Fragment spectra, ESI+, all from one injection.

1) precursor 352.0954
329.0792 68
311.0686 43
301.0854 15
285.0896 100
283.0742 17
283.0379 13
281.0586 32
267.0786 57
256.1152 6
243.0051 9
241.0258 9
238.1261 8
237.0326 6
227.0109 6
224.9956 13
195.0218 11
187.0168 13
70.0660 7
Likely iron adduct ion: FeC14H22N3O4+. Eluted at 1.7 min.

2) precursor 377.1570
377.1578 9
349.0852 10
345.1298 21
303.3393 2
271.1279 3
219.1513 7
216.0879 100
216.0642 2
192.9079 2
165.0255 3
Likely COC(=O)NC(CCc1c(C)nc2n(C)c3nc[nH]c3c(=O)n12)C(=O)OC (C16H20N6O5, [M+H]+). Eluted at 1.4 min.
Ranked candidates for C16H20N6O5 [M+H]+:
COC(=O)NC(CCc1c(C)nc2n(C)c3nc[nH]c3c(=O)n12)C(=O)OC: 0.73
other: 0.27

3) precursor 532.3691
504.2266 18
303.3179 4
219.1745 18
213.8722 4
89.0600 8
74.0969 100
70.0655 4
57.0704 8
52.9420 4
Fragments with one fitting formula: 89.0600 C4H9O2+, 74.0969 C4H12N+, 57.0704 C4H9+. No confident formula. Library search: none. Eluted at 1.6 min.

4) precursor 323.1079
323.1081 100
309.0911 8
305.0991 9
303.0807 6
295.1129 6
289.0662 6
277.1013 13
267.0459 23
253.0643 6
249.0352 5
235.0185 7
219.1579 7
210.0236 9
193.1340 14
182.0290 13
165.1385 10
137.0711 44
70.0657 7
Losses from the precursor: H2O to 305.0991, CO to 295.1129, C4H8 to 267.0459. Fragments with one fitting formula: 165.1385 C10H17N2+, 137.0711 C7H9N2O+, 70.0657 C4H8N+. Possible markers: 70.0657 (proline immonium). No confident formula. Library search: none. Eluted at 1.6 min.

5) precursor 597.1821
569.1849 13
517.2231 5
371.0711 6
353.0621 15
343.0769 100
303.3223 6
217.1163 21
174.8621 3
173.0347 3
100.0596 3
Ranked ion formulas (unconfirmed): C24H35N2NaO12P+ 0.09. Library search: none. Eluted at 1.7 min.

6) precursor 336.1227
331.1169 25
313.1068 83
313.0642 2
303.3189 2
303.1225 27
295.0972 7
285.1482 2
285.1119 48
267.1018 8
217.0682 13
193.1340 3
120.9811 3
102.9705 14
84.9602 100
Likely calcium adduct ion: CaC14H22N3O4+. Eluted at 1.6 min.

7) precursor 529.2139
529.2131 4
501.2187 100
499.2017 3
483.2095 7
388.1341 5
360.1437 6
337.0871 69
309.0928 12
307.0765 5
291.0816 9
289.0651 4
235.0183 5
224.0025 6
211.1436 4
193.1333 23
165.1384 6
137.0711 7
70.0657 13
Fragments with one fitting formula: 137.0711 C7H9N2O+, 70.0657 C4H8N+. No confident formula. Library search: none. Eluted at 1.4 min.

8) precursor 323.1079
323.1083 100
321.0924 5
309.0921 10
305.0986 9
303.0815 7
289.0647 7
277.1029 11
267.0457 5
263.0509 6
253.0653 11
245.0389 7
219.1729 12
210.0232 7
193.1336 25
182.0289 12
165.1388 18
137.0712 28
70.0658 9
Losses from the precursor: H2O to 305.0986, CH2O2 to 277.1029, C4H8 to 267.0457. Fragments with one fitting formula: 165.1388 C10H17N2+, 137.0712 C7H9N2O+. No confident formula. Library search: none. Eluted at 1.7 min.

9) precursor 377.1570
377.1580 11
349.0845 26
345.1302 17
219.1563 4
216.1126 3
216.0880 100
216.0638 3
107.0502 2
Likely COC(=O)NC(CCc1c(C)nc2n(C)c3nc[nH]c3c(=O)n12)C(=O)OC (C16H20N6O5, [M+H]+). Eluted at 1.5 min.
Ranked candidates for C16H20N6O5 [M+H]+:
COC(=O)NC(CCc1c(C)nc2n(C)c3nc[nH]c3c(=O)n12)C(=O)OC: 0.73
other: 0.27

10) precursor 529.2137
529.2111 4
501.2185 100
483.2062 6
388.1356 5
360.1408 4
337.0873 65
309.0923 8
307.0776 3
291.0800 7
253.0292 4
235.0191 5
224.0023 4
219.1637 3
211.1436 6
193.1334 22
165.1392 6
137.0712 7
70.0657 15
Fragments with one fitting formula: 165.1392 C10H17N2+, 137.0712 C7H9N2O+, 70.0657 C4H8N+. Possible markers: 70.0657 (proline immonium). No confident formula. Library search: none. Eluted at 1.3 min.

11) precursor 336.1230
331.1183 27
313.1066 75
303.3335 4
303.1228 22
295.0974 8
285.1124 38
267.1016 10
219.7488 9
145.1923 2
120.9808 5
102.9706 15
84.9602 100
Likely calcium adduct ion: CaC14H22N3O4+. Eluted at 1.4 min.

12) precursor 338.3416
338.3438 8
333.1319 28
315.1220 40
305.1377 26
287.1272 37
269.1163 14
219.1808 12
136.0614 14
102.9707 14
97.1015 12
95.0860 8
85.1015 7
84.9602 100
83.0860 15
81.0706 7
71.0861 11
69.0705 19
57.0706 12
Best ion formula, uncertain: C22H44NO+. Much of the strong signal is not assigned to this ion. Eluted at 2.0 min.

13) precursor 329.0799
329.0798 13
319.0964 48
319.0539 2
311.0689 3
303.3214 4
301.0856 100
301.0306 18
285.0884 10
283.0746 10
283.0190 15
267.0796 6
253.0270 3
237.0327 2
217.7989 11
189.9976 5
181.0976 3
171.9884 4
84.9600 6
Losses from the precursor: CO to 301.0856, CH2O2 to 283.0746. No confident formula. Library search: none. Eluted at 1.4 min.

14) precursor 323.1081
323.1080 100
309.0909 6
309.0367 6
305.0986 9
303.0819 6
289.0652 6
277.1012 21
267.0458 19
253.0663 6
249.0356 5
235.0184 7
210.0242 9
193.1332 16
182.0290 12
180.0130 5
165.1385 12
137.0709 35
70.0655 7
Losses from the precursor: H2O to 305.0986, C4H8 to 267.0458. Fragments with one fitting formula: 70.0655 C4H8N+. Possible markers: 70.0655 (proline immonium). No confident formula. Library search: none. Eluted at 1.4 min.

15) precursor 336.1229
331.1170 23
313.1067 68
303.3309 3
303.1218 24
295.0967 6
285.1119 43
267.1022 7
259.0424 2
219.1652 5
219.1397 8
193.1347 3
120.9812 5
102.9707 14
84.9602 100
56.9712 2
Likely calcium adduct ion: CaC14H22N3O4+. Eluted at 1.3 min.

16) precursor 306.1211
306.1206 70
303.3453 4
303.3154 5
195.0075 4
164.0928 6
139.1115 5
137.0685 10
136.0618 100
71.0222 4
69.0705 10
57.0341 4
Fragments with one fitting formula: 136.0618 C5H6N5+, 69.0705 C5H9+. Possible markers: 136.0618 (protonated adenine). No confident formula. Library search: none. Eluted at 1.9 min.

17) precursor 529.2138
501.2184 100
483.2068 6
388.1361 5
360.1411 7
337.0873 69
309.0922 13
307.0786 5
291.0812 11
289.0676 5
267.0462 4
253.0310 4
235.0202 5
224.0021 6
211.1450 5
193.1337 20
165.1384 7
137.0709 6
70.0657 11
Fragments with one fitting formula: 137.0709 C7H9N2O+, 70.0657 C4H8N+. No confident formula. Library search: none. Eluted at 1.5 min.

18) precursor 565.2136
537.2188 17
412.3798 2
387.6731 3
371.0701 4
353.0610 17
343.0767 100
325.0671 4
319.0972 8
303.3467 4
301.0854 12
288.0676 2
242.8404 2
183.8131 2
No confident formula. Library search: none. Eluted at 2.0 min.

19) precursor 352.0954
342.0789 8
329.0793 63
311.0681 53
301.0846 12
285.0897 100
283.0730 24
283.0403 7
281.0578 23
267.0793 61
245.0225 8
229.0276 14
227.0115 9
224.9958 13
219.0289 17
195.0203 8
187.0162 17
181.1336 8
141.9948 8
Likely iron adduct ion: FeC14H22N3O4+. A better scan would help confirm this. Eluted at 1.4 min.

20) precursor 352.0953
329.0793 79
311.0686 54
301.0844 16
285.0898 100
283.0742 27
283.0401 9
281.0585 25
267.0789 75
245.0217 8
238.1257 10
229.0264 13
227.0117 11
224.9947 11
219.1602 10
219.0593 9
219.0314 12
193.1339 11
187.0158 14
Likely iron adduct ion: FeC14H22N3O4+. A better scan would help confirm this. Eluted at 1.5 min.

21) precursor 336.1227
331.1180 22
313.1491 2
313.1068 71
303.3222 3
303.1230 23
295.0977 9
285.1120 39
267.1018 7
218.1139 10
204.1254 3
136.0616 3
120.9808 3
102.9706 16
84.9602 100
Likely calcium adduct ion: CaC14H22N3O4+. Eluted at 1.7 min.

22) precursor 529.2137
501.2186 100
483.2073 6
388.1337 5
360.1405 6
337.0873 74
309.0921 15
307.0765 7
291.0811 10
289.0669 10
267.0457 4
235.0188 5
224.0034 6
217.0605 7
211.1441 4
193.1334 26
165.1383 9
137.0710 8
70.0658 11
Fragments with one fitting formula: 137.0710 C7H9N2O+, 70.0658 C4H8N+. No confident formula. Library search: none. Eluted at 1.7 min.

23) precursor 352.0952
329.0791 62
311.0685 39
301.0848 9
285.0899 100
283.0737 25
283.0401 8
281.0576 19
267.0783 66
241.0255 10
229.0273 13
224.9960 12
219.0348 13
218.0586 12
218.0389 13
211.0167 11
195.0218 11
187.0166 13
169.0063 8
Likely iron adduct ion: FeC14H22N3O4+. A better scan would help confirm this. Eluted at 1.3 min.

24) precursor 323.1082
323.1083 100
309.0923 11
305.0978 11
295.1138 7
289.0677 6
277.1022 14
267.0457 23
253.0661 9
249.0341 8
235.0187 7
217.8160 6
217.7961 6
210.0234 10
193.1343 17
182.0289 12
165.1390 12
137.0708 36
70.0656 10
Losses from the precursor: H2O to 305.0978, CO to 295.1138, CH2O2 to 277.1022, C4H8 to 267.0457. Fragments with one fitting formula: 165.1390 C10H17N2+, 70.0656 C4H8N+. Possible markers: 70.0656 (proline immonium). No confident formula. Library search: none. Eluted at 1.3 min.

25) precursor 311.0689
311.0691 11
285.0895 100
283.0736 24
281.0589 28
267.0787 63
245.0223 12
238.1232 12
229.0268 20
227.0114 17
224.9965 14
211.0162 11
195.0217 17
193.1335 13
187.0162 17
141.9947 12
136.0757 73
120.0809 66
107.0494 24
Likely iron adduct ion: FeC12H19N2O4+. Eluted at 1.3 min.

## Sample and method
Organism: Staphylococcus
Acquired on: Q Exactive HF
Preparation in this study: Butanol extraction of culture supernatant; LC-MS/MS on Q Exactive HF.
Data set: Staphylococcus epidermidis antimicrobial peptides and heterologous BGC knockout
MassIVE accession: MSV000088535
